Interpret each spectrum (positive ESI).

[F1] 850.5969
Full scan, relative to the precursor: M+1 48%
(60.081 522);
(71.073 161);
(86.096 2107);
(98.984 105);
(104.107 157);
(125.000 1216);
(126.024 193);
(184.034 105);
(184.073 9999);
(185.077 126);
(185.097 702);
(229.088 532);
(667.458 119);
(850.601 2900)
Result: Tentatively the lipid PC 40:6;O (C48H84NO9P, [M+H]+). Retention 421 s. CE 32.

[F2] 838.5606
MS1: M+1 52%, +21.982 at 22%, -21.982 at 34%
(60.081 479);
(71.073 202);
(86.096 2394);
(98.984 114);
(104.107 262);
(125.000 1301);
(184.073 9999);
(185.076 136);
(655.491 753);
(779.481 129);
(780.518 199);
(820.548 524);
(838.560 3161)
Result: Best ion formula, uncertain: C44H82NNaO10P+. Class: Glycerophospholipids. This ion alone may not settle the call. Retention 420 s. CE 32.

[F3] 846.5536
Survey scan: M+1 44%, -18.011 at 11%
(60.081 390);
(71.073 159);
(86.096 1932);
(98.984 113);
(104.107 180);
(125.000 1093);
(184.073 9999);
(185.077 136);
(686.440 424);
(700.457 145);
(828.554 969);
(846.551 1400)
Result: Tentatively the lipid PC 36:4;O4 (C44H80NO12P, [M+H]+). Retention 418 s. CE 32.

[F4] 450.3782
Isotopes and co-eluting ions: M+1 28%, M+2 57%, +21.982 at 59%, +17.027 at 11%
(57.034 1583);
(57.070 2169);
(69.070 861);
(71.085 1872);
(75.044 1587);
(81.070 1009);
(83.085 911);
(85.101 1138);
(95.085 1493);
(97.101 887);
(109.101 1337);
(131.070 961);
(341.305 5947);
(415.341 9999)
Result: Losses from the precursor: H2O + NH3 to 415.341. Tentatively 3-(2,3-Dihydroxypropoxy)-2-hydroxypropyl stearate, CCCCCCCCCCCCCCCCCC(=O)OCC(O)COCC(O)CO or a related isomer (C24H48O6, [M+NH4]+). Class: Glycerolipids. Retention 420 s. CE 32.
Candidates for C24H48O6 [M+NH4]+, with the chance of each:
  3-(2,3-Dihydroxypropoxy)-2-hydroxypropyl stearate, CCCCCCCCCCCCCCCCCC(=O)OCC(O)COCC(O)CO 53%
  CCCCCCCCCCCCCCCCCC(=O)OC(CO)COCC(O)CO 9%
  CC(C)CCCCCCCCCCCCCCC(=O)OCC(O)COCC(O)CO 5%
  [2-(2,3-dihydroxypropoxy)-3-hydroxypropyl] octadecanoate, CCCCCCCCCCCCCCCCCC(=O)OCC(CO)OCC(O)CO 3%
  something else 30%

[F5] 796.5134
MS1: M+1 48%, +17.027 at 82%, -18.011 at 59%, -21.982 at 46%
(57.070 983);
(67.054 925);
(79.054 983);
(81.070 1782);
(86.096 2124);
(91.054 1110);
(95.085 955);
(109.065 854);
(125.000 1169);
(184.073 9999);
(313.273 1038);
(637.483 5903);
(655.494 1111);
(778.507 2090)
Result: Losses from the precursor: C2H8NO4P to 655.494. By mass alone: 91.054 C7H7+, 86.096 C5H12N+, 81.070 C6H9+. Retention 418 s. CE 32.

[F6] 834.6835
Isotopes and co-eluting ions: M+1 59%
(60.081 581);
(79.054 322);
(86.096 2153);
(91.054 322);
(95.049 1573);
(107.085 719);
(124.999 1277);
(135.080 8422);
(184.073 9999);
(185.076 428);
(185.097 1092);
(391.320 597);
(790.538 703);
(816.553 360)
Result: By mass alone: 107.085 C8H11+, 86.096 C5H12N+, 60.081 C3H10N+. Retention 419 s. CE 32.

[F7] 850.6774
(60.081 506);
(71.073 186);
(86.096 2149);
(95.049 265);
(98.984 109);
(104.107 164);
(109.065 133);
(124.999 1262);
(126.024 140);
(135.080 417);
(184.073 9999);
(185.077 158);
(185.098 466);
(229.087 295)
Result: By mass alone: 86.096 C5H12N+, 60.081 C3H10N+. The spectrum may be mixed. Retention 420 s. CE 32.

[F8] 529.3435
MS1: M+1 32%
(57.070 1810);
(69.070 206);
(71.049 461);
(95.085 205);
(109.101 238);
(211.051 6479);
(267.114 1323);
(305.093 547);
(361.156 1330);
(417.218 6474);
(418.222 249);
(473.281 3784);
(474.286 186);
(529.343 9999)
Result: Losses from the precursor: C4H8 to 473.281. By mass alone: 57.070 C4H9+. Tentative formulas, best first: C32H50O4P+, score 0.35. Retention 418 s. CE 32.

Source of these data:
Source: Mus musculus
Instrument: Thermo Q Exactive HF hybrid Orbitrap
Material: liver
Medium: standard chow diet
Title: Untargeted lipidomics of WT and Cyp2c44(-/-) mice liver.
